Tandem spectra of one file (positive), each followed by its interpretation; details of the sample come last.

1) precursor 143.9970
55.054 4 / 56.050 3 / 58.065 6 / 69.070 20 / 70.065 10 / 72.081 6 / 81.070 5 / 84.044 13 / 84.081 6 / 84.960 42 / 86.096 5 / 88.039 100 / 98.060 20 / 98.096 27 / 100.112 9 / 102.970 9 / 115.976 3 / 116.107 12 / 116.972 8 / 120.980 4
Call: No formula scored well. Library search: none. Retention time: 6.0 min.

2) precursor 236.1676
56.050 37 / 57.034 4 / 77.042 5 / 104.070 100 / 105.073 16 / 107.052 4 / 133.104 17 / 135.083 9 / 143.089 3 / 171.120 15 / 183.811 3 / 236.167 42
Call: Formula candidates: C11H26NO2S+, score 0.87. If right, neutral C11H25NO2S, [M+H]+. Under C11H26NO2S+: peaks explained: 171.120 C10H19S+, 135.083 C6H15OS+, 133.104 C7H17S+, 104.070 C4H10NO2+, 77.042 C3H9S+, 56.050 C3H6N+. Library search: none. Retention time: 6.0 min.

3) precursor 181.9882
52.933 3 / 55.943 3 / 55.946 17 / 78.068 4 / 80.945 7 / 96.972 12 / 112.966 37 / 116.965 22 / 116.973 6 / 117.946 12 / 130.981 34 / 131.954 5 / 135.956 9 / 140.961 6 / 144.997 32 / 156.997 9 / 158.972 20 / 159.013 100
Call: Likely inorganic or metal-containing ion. Confidence 0.80. Retention time: 6.0 min.

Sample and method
Mass spectrometer: Q Exactive
Run type: blank
Study: BAAT knockout mouse metabolome
